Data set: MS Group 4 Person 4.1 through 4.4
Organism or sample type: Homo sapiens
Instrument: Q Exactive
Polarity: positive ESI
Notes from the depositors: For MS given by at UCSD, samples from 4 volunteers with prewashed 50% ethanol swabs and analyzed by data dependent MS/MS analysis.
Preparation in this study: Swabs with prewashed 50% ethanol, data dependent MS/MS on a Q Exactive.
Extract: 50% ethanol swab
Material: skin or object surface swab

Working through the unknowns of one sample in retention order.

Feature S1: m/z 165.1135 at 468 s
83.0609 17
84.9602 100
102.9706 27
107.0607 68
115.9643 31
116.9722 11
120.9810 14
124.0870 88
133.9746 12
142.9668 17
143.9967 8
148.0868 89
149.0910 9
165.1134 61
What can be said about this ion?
Best ion formula, uncertain: C8H13N4+.
Peak formulas, by exact mass: 83.0609: C4H7N2+ (C4H6N2 lost); 107.0607: C6H7N2+ (C2H6N2 lost); 124.0870: C6H10N3+ (C2H3N lost); 148.0868: C8H10N3+ (NH3 lost); 165.1134: C8H13N4+ (precursor)

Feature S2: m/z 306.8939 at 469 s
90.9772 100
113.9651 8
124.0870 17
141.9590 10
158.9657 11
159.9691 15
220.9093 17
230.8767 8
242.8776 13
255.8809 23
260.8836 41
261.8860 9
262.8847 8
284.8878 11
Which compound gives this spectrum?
Likely inorganic or metal-containing ion.

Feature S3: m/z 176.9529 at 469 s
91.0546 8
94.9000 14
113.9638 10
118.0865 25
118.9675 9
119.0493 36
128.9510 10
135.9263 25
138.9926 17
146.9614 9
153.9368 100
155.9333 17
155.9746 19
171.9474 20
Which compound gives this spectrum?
Likely inorganic or metal-containing ion.

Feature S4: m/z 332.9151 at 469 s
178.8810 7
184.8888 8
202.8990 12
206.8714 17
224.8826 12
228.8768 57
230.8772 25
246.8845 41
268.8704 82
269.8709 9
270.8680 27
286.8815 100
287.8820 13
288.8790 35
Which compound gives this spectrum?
Likely inorganic or metal-containing ion.

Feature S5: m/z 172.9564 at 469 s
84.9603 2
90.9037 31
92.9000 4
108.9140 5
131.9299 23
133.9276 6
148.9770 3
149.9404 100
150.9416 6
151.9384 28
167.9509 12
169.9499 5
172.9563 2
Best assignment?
Likely inorganic or metal-containing ion.

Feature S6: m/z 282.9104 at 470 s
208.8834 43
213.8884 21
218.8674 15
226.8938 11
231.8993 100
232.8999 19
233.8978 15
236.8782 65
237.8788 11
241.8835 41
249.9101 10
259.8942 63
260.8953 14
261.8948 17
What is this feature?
Likely inorganic or metal-containing ion.

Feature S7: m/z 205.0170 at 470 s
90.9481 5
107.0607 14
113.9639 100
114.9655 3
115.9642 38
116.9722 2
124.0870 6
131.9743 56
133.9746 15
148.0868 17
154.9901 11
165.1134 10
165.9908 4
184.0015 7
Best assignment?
Likely iron adduct ion: FeC7H9N4+.

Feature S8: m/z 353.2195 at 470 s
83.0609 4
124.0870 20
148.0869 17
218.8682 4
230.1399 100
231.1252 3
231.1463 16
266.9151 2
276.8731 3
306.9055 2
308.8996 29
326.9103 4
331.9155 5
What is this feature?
Likely magnesium adduct ion: MgC13H35N3O4S+.

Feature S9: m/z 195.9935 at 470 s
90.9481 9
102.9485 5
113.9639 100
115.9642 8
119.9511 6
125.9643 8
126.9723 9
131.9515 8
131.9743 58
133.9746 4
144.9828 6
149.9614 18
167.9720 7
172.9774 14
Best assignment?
Likely inorganic or metal-containing ion.

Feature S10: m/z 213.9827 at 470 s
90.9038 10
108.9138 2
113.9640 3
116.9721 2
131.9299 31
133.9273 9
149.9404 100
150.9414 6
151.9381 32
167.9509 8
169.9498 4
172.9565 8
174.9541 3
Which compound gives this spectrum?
Likely inorganic or metal-containing ion.

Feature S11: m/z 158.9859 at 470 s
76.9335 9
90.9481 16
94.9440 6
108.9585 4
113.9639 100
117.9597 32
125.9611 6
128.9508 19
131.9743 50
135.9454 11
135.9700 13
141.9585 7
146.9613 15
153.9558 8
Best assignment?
Likely inorganic or metal-containing ion.

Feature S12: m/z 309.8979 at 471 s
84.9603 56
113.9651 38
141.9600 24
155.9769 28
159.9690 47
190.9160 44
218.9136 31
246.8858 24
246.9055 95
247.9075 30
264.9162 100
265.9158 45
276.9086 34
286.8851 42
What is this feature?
Likely inorganic or metal-containing ion.

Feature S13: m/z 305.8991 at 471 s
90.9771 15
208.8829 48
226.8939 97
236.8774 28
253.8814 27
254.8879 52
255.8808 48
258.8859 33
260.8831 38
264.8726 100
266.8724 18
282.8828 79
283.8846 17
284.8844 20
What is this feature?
Likely inorganic or metal-containing ion.

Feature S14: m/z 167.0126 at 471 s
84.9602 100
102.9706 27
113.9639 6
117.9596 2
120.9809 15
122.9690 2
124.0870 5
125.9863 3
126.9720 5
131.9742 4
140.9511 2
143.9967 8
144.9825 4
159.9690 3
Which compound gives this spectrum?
Likely inorganic or metal-containing ion.

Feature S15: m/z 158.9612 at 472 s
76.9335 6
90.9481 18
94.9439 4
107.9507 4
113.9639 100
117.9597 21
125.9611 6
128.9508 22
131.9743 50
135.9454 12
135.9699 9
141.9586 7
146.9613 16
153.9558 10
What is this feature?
Likely inorganic or metal-containing ion.
